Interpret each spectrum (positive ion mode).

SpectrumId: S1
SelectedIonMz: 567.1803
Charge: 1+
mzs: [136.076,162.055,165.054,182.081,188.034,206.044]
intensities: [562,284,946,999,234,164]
Candidate ion formulas, none certain: C25H31N2O13+ (score 0.65, explains 87%). If C25H31N2O13+: fragment formulas: 206.044 C10H8NO4+, 188.034 C10H6NO3+, 182.081 C9H12NO3+, 165.054 C9H9O3+, 162.055 C9H8NO2+, 136.076 C8H10NO+. Eluted at 218 s.

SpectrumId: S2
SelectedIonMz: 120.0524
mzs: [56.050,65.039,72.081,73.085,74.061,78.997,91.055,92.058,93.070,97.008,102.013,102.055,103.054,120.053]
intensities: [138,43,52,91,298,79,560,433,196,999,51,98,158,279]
Neutral losses: CO to 92.058. Eluted at 219 s.

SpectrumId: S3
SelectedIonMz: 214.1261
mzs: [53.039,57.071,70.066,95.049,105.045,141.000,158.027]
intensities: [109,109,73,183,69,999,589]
By mass alone: 95.049 C6H7O+. Eluted at 219 s.

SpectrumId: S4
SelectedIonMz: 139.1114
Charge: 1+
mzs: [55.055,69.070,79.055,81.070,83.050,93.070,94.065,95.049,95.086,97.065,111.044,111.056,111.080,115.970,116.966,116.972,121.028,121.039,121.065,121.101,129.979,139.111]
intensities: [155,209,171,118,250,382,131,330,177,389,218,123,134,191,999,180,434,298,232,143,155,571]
Composition C9H15O+; not identified further. Eluted at 220 s.

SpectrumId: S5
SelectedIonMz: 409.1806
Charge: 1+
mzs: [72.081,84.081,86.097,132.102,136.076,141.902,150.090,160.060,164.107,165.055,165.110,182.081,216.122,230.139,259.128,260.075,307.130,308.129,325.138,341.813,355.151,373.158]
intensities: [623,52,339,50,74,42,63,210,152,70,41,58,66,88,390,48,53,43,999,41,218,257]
Tentative composition C16H29N2O10+. (p = 0.53). Eluted at 220 s.
Candidates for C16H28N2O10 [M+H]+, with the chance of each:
N-(1-deoxyfructos-1-yl)-isoleucyl-aspartate, CCC(C)C(NCC1(O)OCC(O)C(O)C1O)C(=O)NC(CC(=O)O)C(=O)O (0.32)
N-(1-deoxyfructos-1-yl)-valyl-glutamate, CC(C)C(NCC1(O)OCC(O)C(O)C1O)C(=O)NC(CCC(=O)O)C(=O)O (0.10)
something else (0.58)
Peak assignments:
355.151 C16H23N2O7+ (3 H2O lost)
259.128 C11H19N2O5+
230.139 C11H20NO4+
216.122 C10H18NO4+
182.081 C9H12NO3+
165.055 C9H9O3+
164.107 C10H14NO+
160.060 C6H10NO4+
150.090 C9H12NO+
136.076 C8H10NO+
132.102 C6H14NO2+
86.097 C5H12N+
84.081 C5H10N+
72.081 C4H10N+

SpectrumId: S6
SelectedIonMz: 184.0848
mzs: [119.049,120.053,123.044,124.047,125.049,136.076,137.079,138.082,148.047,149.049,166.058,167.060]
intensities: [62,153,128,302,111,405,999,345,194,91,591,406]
Neutral losses: NH3 to 167.060. By mass alone: 136.076 C8H10NO+, 123.044 C7H7O2+. Often a marker: 136.076 (tyrosine immonium); isomers are possible. Eluted at 220 s.

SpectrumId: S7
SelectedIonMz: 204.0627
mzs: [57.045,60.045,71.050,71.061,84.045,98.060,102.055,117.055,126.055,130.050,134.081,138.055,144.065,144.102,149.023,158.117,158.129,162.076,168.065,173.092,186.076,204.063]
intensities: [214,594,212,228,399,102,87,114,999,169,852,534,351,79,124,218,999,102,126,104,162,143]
Composition C9H11NNaO3+; not identified further. This ion alone may not settle the call. (p = 0.98). Eluted at 222 s.
Peak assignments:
204.063 precursor
168.065 C8H10NO3+ (CHNa lost)
149.023 C8H5O3+ (CH6NNa lost)
144.065 C6H10NO3+ (C3HNa lost)
138.055 C7H8NO2+ (C2H3NaO lost)
130.050 C5H8NO3+ (C4H3Na lost)
126.055 C6H8NO2+ (C3H3NaO lost)
117.055 C5H9O3+ (C4H2NNa lost)
102.055 C4H8NO2+
98.060 C5H8NO+
84.045 C4H6NO+
71.050 C4H7O+
60.045 C2H6NO+

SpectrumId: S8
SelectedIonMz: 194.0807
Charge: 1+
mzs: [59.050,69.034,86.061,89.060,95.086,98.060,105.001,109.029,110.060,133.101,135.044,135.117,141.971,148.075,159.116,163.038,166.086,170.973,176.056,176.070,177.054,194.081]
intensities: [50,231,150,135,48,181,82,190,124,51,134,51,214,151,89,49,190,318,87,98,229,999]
Ion C10H12NO3+, likely [M+H]+ of C10H11NO3; structure open. (p = 0.74). Eluted at 222 s.
Peak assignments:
194.081 precursor
177.054 C10H9O3+ (NH3 lost)
176.070 C10H10NO2+ (H2O lost)
166.086 C9H12NO2+ (CO lost)
163.038 C9H7O3+ (CH5N lost)
148.075 C9H10NO+ (CH2O2 lost)
135.044 C8H7O2+ (C2H5NO lost)
110.060 C6H8NO+ (C4H4O2 lost)
109.029 C6H5O2+ (C4H7NO lost)
98.060 C5H8NO+ (C5H4O2 lost)
95.086 C7H11+ (C3HNO3 lost)
89.060 C4H9O2+
86.061 C4H8NO+
69.034 C4H5O+
59.050 C3H7O+

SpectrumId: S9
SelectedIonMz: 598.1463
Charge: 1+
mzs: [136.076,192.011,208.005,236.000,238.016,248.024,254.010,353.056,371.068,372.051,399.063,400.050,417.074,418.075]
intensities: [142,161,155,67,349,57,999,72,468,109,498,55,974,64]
By mass alone: 136.076 C8H10NO+. Eluted at 224 s.

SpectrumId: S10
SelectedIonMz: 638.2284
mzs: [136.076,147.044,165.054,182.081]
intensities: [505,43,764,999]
Tentative composition C26H40NO17+. Class: Carboxylic acids and derivatives. (p = 0.65). Eluted at 224 s.
Peak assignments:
182.081 C9H12NO3+
165.054 C9H9O3+
147.044 C9H7O2+
136.076 C8H10NO+

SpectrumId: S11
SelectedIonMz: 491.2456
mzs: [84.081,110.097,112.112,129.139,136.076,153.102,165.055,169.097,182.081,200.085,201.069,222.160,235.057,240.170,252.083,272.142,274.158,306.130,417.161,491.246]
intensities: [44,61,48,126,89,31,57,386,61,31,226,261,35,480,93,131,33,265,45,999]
By mass alone: 169.097 C8H13N2O2+, 153.102 C8H13N2O+, 136.076 C8H10NO+, 129.139 C7H17N2+, 112.112 C7H14N+, 110.097 C7H12N+. Often a marker: 136.076 (tyrosine immonium); isomers are possible. Eluted at 224 s.

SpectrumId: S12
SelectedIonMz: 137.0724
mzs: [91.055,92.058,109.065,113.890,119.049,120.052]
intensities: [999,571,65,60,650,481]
By mass alone: 109.065 C7H9O+, 91.055 C7H7+. Often a marker: 91.055 (benzyl or tropylium); isomers are possible. Eluted at 224 s.

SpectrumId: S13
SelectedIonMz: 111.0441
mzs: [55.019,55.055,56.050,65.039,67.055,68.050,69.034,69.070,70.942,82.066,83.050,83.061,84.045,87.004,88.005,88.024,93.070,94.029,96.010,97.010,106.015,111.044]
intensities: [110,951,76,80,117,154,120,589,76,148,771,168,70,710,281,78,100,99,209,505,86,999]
Ion C6H7O2+, likely [M+H]+ of C6H6O2; structure open. Eluted at 225 s.

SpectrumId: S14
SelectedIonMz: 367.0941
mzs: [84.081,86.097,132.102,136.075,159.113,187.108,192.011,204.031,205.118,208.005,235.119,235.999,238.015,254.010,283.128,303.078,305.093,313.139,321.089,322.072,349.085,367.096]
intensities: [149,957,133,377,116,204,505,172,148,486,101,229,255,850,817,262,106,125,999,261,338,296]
Tentative composition C16H19N2O6S+. This spectrum alone may not be enough to confirm it. Eluted at 226 s.

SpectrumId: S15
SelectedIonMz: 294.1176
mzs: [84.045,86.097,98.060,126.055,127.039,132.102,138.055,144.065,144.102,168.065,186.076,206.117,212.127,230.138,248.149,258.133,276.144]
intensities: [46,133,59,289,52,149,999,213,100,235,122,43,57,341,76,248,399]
Likely N-Acetylmuramic Acid, CC(=O)NC1C(O)OC(CO)C(O)C1OC(C)C(=O)O or a close isomer (C11H19NO8, [M+H]+). (p = 0.76). Eluted at 227 s.
Candidates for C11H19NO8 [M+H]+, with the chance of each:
N-Acetylmuramic Acid, CC(=O)NC1C(O)OC(CO)C(O)C1OC(C)C(=O)O (0.37)
something else (0.63)
Peak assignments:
186.076 C8H12NO4+
168.065 C8H10NO3+
144.102 C7H14NO2+
144.065 C6H10NO3+
138.055 C7H8NO2+
132.102 C6H14NO2+
127.039 C6H7O3+
126.055 C6H8NO2+
98.060 C5H8NO+
86.097 C5H12N+
84.045 C4H6NO+

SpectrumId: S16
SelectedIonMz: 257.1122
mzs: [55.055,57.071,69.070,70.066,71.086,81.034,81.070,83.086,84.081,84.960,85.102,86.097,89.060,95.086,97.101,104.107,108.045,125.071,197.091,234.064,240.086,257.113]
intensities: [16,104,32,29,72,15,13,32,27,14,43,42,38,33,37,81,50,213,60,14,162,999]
Tentative composition C11H17N2O5+. (p = 0.69). Eluted at 227 s.
Candidates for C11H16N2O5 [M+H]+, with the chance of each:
1-(beta-Ribofuranosyl)-1,4-dihydronicotinamide, NC(=O)C1=CN(C2OC(CO)C(O)C2O)C=CC1 (0.43)
Cc1cn(C2OC(CO)C(O)C2O)c(=O)nc1C (0.05)
NC(=O)C1=CN(C2OC(CO)C(O)C2O)CC=C1 (0.04)
something else (0.48)
Peak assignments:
257.113 precursor
240.086 C11H14NO5+ (NH3 lost)
197.091 C9H13N2O3+ (C2H4O2 lost)
125.071 C6H9N2O+
108.045 C6H6NO+
104.107 C5H14NO+
97.101 C7H13+
95.086 C7H11+
89.060 C4H9O2+
86.097 C5H12N+
85.102 C6H13+
84.081 C5H10N+
83.086 C6H11+
81.070 C6H9+
81.034 C5H5O+
71.086 C5H11+
70.066 C4H8N+
69.070 C5H9+
57.071 C4H9+
55.055 C4H7+

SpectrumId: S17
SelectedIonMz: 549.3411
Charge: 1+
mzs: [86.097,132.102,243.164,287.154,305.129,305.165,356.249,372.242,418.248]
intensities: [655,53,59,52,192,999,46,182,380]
By mass alone: 132.102 C6H14NO2+, 86.097 C5H12N+. Often a marker: 86.097 (leucine or isoleucine immonium); isomers are possible. Eluted at 230 s.

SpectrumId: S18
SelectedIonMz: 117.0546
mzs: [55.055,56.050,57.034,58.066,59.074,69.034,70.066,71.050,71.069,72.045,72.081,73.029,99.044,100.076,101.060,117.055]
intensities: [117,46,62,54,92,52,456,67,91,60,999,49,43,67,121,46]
By mass alone: 101.060 C5H9O2+. Eluted at 230 s.

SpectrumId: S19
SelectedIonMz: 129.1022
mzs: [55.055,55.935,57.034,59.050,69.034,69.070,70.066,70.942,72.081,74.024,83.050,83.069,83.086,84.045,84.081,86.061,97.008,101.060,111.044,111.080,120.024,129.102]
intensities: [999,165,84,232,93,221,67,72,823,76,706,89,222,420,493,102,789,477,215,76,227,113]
Tentative composition C6H13N2O+. (p = 0.53). Eluted at 232 s.
Peak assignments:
129.102 precursor
86.061 C4H8NO+ (C2H5N lost)
84.081 C5H10N+ (CH3NO lost)
84.045 C4H6NO+ (C2H7N lost)
83.050 C5H7O+ (CH6N2 lost)
72.081 C4H10N+ (C2H3NO lost)
70.066 C4H8N+ (C2H5NO lost)
69.070 C5H9+ (CH4N2O lost)
69.034 C4H5O+ (C2H8N2 lost)
59.050 C3H7O+ (C3H6N2 lost)
57.034 C3H5O+ (C3H8N2 lost)
55.055 C4H7+ (C2H6N2O lost)

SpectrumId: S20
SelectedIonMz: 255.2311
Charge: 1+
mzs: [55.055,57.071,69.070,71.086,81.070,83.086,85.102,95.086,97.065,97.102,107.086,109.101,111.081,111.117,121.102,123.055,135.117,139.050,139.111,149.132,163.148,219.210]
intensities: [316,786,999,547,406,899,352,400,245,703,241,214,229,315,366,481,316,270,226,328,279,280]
Neutral losses: 2 H2O to 219.210. By mass alone: 111.117 C8H15+, 111.081 C7H11O+, 109.101 C8H13+, 97.102 C7H13+, 97.065 C6H9O+, 95.086 C7H11+, 85.102 C6H13+, 83.086 C6H11+. Eluted at 232 s.

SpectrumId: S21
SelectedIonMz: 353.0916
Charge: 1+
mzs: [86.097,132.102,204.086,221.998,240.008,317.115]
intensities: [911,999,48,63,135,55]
By mass alone: 132.102 C6H14NO2+, 86.097 C5H12N+. Often a marker: 86.097 (leucine or isoleucine immonium); isomers are possible. Eluted at 232 s.

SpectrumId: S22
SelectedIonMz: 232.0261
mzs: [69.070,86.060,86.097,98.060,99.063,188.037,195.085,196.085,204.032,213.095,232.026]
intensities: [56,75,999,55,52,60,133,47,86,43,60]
By mass alone: 98.060 C5H8NO+, 86.060 C4H8NO+. Eluted at 233 s.

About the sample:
Organism or sample type: Mus musculus
Run details: treatment: high-fat diet
Title: The effect of Hyperoside in High-fat Fed mus on Metabolism
